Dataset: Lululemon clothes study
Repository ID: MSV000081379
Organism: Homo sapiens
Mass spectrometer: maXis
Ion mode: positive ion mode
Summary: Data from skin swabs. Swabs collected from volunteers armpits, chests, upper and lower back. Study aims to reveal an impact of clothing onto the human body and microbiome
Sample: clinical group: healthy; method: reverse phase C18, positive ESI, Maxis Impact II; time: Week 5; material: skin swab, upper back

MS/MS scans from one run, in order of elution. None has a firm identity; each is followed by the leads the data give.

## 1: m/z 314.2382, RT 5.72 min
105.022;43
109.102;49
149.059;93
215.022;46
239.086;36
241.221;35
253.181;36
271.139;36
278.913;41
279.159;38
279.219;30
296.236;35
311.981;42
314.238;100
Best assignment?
Fragments with one fitting formula: 109.102 C8H13+.

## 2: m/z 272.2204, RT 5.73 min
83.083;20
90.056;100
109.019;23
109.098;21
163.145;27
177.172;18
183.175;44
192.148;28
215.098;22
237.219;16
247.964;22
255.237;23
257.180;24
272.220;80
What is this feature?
C15H30NO3+; most likely C15H29NO3 as [M+H]+. No structure assigned.

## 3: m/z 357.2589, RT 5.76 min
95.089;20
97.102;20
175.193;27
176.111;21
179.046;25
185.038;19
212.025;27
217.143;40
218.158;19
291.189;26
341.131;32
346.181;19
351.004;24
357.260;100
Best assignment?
Best ion formula, uncertain: C18H38NaO5+. This ion alone may not settle the call. Some main peaks are unassigned, so the spectrum may be mixed.

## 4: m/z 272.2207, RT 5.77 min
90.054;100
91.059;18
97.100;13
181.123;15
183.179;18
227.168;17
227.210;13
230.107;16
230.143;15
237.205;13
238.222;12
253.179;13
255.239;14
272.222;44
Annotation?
C15H30NO3+; most likely C15H29NO3 as [M+H]+. No structure assigned. Some main peaks are unassigned, so the spectrum may be mixed.

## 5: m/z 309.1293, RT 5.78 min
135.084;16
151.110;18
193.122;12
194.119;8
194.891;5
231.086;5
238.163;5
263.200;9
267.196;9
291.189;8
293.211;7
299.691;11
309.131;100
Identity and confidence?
The ion is C14H22NaO6+. This ion alone may not settle the call.

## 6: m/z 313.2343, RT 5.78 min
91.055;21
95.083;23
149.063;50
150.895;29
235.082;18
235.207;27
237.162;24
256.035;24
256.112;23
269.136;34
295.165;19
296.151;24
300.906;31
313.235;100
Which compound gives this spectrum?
Best ion formula, uncertain: C18H33O4+. This scan alone may not settle the call. Some main peaks are unassigned, so the spectrum may be mixed.

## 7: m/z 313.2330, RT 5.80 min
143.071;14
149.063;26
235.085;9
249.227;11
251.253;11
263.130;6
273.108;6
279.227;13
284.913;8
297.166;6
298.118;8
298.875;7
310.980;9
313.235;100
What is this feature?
Best ion formula, uncertain: C18H33O4+. This scan alone may not settle the call.

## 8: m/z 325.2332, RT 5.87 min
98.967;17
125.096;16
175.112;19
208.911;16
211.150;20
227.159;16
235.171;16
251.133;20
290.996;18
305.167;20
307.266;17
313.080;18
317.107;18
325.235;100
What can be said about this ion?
Best ion formula, uncertain: C17H34NaO4+. This ion alone may not settle the call. Some main peaks are unassigned, so the spectrum may be mixed.
